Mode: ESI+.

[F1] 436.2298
70.0653 12 C4H8N+
72.0812 19 C4H10N+
74.0604 23 C3H8NO+
84.0445 41 C4H6NO+
84.0811 5 C5H10N+
86.0965 23 C5H12N+
126.0550 100 C6H8NO2+
129.1022 6 C6H13N2O+
132.1018 18 C6H14NO2+
136.0755 4 C8H10NO+
149.0230 15 C8H5O3+
204.0873 6 C8H14NO5+
233.1497 63 C10H21N2O4+
252.1004 5
-> Tentative composition C18H34N3O9+. Confidence 0.67. Observed at 2.1 min.

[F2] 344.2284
70.0654 23
72.0812 37
84.0809 19
86.0965 37
89.0598 100 C4H9O2+
129.1022 14
133.0860 57 C6H13O3+
144.0653 10
168.1017 9 C9H14NO2+
177.1126 14 C8H17O4+
183.1495 6
186.1238 13
189.0874 10
327.2018 32 C14H31O8+ (NH3 lost)
-> Tentative composition C14H34NO8+. Confidence 0.57. Observed at 2.2 min.

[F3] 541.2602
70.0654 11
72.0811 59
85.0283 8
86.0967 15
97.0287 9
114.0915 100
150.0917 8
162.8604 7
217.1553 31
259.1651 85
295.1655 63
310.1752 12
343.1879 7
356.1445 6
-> Tentative formulas, best first: C22H41N2O13+ (90% of fragment height). Precursor loses C12H20O10 to 217.1553. Fragments with one fitting formula: 150.0917 C9H12NO+, 114.0915 C6H12NO+, 97.0287 C5H5O2+, 86.0967 C5H12N+, 85.0283 C4H5O2+, 72.0811 C4H10N+, 70.0654 C4H8N+. Observed at 2.2 min.

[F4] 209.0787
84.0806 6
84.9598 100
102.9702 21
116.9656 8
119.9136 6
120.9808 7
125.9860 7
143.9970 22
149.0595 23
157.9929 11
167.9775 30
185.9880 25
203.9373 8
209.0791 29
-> Not annotated. Observed at 2.3 min.

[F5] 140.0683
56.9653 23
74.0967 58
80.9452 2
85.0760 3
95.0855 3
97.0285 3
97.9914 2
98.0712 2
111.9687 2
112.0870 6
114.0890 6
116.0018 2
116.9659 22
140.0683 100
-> Tentative composition C5H11NNaO2+. This ion alone may not settle the call. Observed at 2.3 min.

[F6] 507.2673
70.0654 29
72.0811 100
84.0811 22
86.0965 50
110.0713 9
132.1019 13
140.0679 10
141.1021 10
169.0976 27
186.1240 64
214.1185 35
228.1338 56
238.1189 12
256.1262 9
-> Fragments with one fitting formula: 86.0965 C5H12N+, 84.0811 C5H10N+, 72.0811 C4H10N+, 70.0654 C4H8N+. Observed at 2.4 min.

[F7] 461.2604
70.0654 11 C4H8N+
72.0810 26 C4H10N+
84.0444 10 C4H6NO+
84.0809 8 C5H10N+
86.0964 100 C5H12N+
102.0547 8 C4H8NO2+
116.0705 19 C5H10NO2+
130.0500 12 C5H8NO3+
132.1018 8 C6H14NO2+
147.0765 27 C5H11N2O3+
173.1285 35 C8H17N2O2+
201.1231 22 C9H17N2O3+
215.1386 8 C10H19N2O3+
243.1344 8 C11H19N2O4+
-> Ion C20H37N4O8+, likely [M+H]+ of C20H36N4O8; structure open. Confidence 0.90. Observed at 2.4 min.

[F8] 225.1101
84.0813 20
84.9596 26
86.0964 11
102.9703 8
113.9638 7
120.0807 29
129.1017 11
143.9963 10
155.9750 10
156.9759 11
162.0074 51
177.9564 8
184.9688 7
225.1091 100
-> Fragments with one fitting formula: 120.0807 C8H10N+, 86.0964 C5H12N+, 84.0813 C5H10N+. Observed at 2.5 min.

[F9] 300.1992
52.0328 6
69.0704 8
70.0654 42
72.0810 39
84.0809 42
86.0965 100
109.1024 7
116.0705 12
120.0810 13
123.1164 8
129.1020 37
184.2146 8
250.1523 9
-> Tentative formulas, best first: C16H30NO2S+ (71% of fragment height). Fragments with one fitting formula: 123.1164 C9H15+, 116.0705 C5H10NO2+, 86.0965 C5H12N+, 84.0809 C5H10N+, 72.0810 C4H10N+, 70.0654 C4H8N+, 69.0704 C5H9+. Observed at 2.5 min.

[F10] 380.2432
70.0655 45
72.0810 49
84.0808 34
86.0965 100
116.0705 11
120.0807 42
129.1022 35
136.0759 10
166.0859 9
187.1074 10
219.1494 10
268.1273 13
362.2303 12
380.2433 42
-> Fragments with one fitting formula: 136.0759 C8H10NO+, 120.0807 C8H10N+, 116.0705 C5H10NO2+, 86.0965 C5H12N+, 84.0808 C5H10N+, 72.0810 C4H10N+, 70.0655 C4H8N+. Observed at 2.6 min.

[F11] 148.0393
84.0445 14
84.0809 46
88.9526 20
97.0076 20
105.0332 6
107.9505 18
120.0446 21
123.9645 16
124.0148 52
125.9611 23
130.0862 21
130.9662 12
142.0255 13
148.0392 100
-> Tentative composition C8H6NO2+. Some main peaks are unassigned, so the spectrum may be mixed. Observed at 2.7 min.

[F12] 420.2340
70.0654 40 C4H8N+
72.0811 100 C4H10N+
84.0445 31 C4H6NO+
84.0809 7 C5H10N+
86.0965 51 C5H12N+
126.0551 94 C6H8NO2+
129.1026 15 C6H13N2O+
136.0761 5 C8H10NO+
147.1128 5 C6H15N2O2+
188.0703 5 C11H10NO2+
204.0867 5 C8H14NO5+
217.1548 61 C10H21N2O3+
272.1747 6 C16H22N3O+
319.1529 5
-> Tentative composition C18H34N3O8+. Confidence 0.52. Observed at 2.7 min.

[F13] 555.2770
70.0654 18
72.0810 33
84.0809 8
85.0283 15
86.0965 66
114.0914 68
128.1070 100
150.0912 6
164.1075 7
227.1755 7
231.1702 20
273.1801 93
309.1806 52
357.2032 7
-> Precursor loses C12H20O10 to 231.1702. Fragments with one fitting formula: 164.1075 C10H14NO+, 86.0965 C5H12N+, 85.0283 C4H5O2+, 84.0809 C5H10N+, 72.0810 C4H10N+, 70.0654 C4H8N+. Observed at 2.7 min.

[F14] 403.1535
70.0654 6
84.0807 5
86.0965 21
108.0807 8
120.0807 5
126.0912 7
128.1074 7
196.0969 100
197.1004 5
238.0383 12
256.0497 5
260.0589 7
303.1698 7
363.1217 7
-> Tentative formulas, best first: C17H27N2O7S+ (97% of fragment height). Fragments with one fitting formula: 128.1074 C7H14NO+, 108.0807 C7H10N+, 86.0965 C5H12N+, 84.0807 C5H10N+, 70.0654 C4H8N+. Observed at 2.8 min.

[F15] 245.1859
55.0548 4
69.0703 4 C5H9+
83.0855 7 C6H11+
86.0965 100 C5H12N+
121.1014 7 C9H13+
126.0913 10 C7H12NO+
132.1022 3
163.1115 4
194.1278 5
225.1418 5
245.1862 5 C12H25N2O3+ (precursor)
-> Tentatively H-Leu-Ile-OH, CCC(C)C(NC(=O)C(N)CC(C)C)C(=O)O or a related isomer (C12H24N2O3, [M+H]+). Likely class: Carboxylic acids and derivatives. Confidence 0.50. Observed at 2.9 min.
Ranked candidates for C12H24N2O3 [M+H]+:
0.06 Isoleucylisoleucine, CCC(C)C(N)C(=O)NC(C(=O)O)C(C)CC
0.05 Leucylleucine, CC(C)CC(N)C(=O)NC(CC(C)C)C(=O)O
0.05 H-Leu-Ile-OH, CCC(C)C(NC(=O)C(N)CC(C)C)C(=O)O
0.04 H-Ile-Leu-OH, CCC(C)C(N)C(=O)NC(CC(C)C)C(=O)O
0.80 other

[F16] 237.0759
55.9348 10
84.0809 9
148.1048 6
162.0373 22
163.0754 6 C10H11O2+ (C2H2O3 lost)
190.1587 9
191.0697 12 C11H11O3+ (CH2O2 lost)
201.0550 90 C12H9O3+ (2 H2O lost)
202.0594 6
213.9220 23
218.1538 9
219.0652 100 C12H11O4+ (H2O lost)
219.1058 6
237.0751 70 C12H13O5+ (precursor)
-> Tentative composition C12H13O5+. The call may need more than this one scan. Confidence 0.80. Observed at 2.9 min.

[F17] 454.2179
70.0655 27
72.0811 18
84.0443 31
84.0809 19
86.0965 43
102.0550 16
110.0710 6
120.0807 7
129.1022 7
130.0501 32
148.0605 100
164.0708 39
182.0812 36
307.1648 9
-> Tentative formulas, best first: C21H32N3O8+ (92% of fragment height). Fragments with one fitting formula: 130.0501 C5H8NO3+, 120.0807 C8H10N+, 110.0710 C5H8N3+, 102.0550 C4H8NO2+, 86.0965 C5H12N+, 84.0809 C5H10N+, 84.0443 C4H6NO+, 72.0811 C4H10N+, 70.0655 C4H8N+. Observed at 2.9 min.

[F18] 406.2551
70.0654 20 C4H8N+
72.0811 11 C4H10N+
86.0965 100 C5H12N+
120.0808 14 C8H10N+
127.1230 59 C7H15N2+
132.1018 12 C6H14NO2+
151.1226 24 C9H15N2+
164.1076 21 C10H14NO+
166.0862 14 C9H12NO2+
241.1919 22 C13H25N2O2+
245.1853 22 C12H25N2O3+
269.1862 19 C14H25N2O3+
286.2116 39 C14H28N3O3+
323.1969 48 C17H27N2O4+ (CH9NO3 lost)
-> Tentative composition C18H36N3O7+. Confidence 0.53. Observed at 2.9 min.

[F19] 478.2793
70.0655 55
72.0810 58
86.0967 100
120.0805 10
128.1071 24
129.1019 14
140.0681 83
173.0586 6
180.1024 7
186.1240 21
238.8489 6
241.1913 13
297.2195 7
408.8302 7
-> Fragments with one fitting formula: 120.0805 C8H10N+, 86.0967 C5H12N+, 72.0810 C4H10N+, 70.0655 C4H8N+. Observed at 2.9 min.

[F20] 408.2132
70.0655 11 C4H8N+
72.0809 12 C4H10N+
84.0444 13 C4H6NO+
84.0806 6 C5H10N+
86.0966 100 C5H12N+
102.0550 14 C4H8NO2+
120.0809 49 C8H10N+
128.1070 4 C7H14NO+
132.1019 8 C6H14NO2+
136.0759 6 C8H10NO+
166.0863 38 C9H12NO2+
197.1283 12 C10H17N2O2+
215.1395 48 C10H19N2O3+
243.1340 20 C11H19N2O4+
-> Tentatively Ile-Glu-Phe, CCC(C)C(N)C(=O)NC(CCC(=O)O)C(=O)NC(Cc1ccccc1)C(=O)O or a related isomer (C20H29N3O6, [M+H]+). Confidence 0.52. Observed at 2.9 min.
Ranked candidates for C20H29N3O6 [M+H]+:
0.34 Ile-Glu-Phe, CCC(C)C(N)C(=O)NC(CCC(=O)O)C(=O)NC(Cc1ccccc1)C(=O)O
0.09 Leu-Glu-Phe, CC(C)CC(N)C(=O)NC(CCC(=O)O)C(=O)NC(Cc1ccccc1)C(=O)O
0.04 Glu-Ile-Phe, CCC(C)C(NC(=O)C(N)CCC(=O)O)C(=O)NC(Cc1ccccc1)C(=O)O
0.53 other

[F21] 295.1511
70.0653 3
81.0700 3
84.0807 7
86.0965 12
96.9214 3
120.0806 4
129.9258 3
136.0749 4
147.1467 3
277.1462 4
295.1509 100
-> Fragments with one fitting formula: 120.0806 C8H10N+, 86.0965 C5H12N+, 84.0807 C5H10N+, 81.0700 C6H9+, 70.0653 C4H8N+. Observed at 3.0 min.

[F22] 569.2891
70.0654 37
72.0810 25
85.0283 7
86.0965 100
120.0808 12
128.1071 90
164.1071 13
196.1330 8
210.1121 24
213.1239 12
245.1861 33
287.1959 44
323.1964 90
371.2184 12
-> Tentative formulas, best first: C28H45N2O8S+ (94% of fragment height). Precursor loses C12H20O10 to 245.1861. Fragments with one fitting formula: 120.0808 C8H10N+, 86.0965 C5H12N+, 85.0283 C4H5O2+, 72.0810 C4H10N+, 70.0654 C4H8N+. Observed at 3.0 min.

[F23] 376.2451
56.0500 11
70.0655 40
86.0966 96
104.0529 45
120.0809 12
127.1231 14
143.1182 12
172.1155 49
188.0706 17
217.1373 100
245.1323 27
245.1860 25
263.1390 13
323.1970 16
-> Fragments with one fitting formula: 143.1182 C7H15N2O+, 127.1231 C7H15N2+, 120.0809 C8H10N+, 86.0966 C5H12N+, 70.0655 C4H8N+, 56.0500 C3H6N+. Observed at 3.1 min.

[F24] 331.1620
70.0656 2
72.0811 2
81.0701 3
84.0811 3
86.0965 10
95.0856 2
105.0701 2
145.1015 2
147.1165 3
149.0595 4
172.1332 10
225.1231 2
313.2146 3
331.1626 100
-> Fragments with one fitting formula: 147.1165 C11H15+, 145.1015 C11H13+, 105.0701 C8H9+, 95.0856 C7H11+, 86.0965 C5H12N+, 84.0811 C5H10N+, 81.0701 C6H9+, 72.0811 C4H10N+, 70.0656 C4H8N+. Observed at 3.1 min.

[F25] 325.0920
69.0703 2
86.0967 3
120.0807 2
126.0910 4
136.0756 4
145.1006 2
146.0576 10
149.0965 2
163.0391 100 C9H7O3+
164.0423 2
164.0705 31
182.0812 23
202.0841 46
325.0895 3 C15H17O8+ (precursor)
-> Likely Caffeic acid hexoside, O=C(C=Cc1ccc(O)c(O)c1)OC1OC(CO)C(O)C(O)C1O or a close isomer (C15H18O9, [M+H-H2O]+). Likely class: Cinnamic acids and derivatives. Confidence 0.75. Observed at 3.2 min.
Ranked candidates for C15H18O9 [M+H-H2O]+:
0.18 Caffeic acid hexoside, O=C(C=Cc1ccc(O)c(O)c1)OC1OC(CO)C(O)C(O)C1O
0.04 O=C(C=Cc1ccc(O)c(O)c1)OC1C(O)OC(CO)C(O)C1O
0.03 O=CC(OC(=O)C=Cc1ccc(O)c(O)c1)C(O)C(O)C(O)CO
0.75 other

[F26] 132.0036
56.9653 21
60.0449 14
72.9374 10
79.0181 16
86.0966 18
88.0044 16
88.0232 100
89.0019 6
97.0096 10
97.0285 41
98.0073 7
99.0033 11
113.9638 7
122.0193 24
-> No annotation. Observed at 3.3 min.

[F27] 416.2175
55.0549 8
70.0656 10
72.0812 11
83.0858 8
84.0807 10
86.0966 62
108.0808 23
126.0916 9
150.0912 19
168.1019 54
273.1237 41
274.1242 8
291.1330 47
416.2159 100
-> Tentative formulas, best first: C22H30N3O5+ (97% of fragment height). Fragments with one fitting formula: 126.0916 C7H12NO+, 108.0808 C7H10N+, 86.0966 C5H12N+, 84.0807 C5H10N+, 83.0858 C6H11+, 72.0812 C4H10N+, 70.0656 C4H8N+, 55.0549 C4H7+. Observed at 3.3 min.

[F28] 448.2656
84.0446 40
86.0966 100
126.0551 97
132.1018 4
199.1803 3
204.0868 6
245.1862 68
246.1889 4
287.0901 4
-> Tentative formulas, best first: C20H38N3O8+ (86% of fragment height). Precursor loses C8H13NO5 to 245.1862. Fragments with one fitting formula: 86.0966 C5H12N+, 84.0446 C4H6NO+. Observed at 3.3 min.

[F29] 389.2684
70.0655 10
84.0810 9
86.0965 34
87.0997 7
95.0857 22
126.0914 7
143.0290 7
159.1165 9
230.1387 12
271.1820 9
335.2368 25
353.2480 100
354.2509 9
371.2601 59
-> Precursor loses 2 H2O to 353.2480, 3 H2O to 335.2368. Fragments with one fitting formula: 159.1165 C12H15+, 95.0857 C7H11+, 86.0965 C5H12N+, 84.0810 C5H10N+, 70.0655 C4H8N+. Observed at 3.4 min.

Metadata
Organism or sample type: Rattus norvegicus
Mass spectrometer: maXis
Run details: material: feces; method: C18 reverse-phase LC-MS/MS, positive polarity
Study: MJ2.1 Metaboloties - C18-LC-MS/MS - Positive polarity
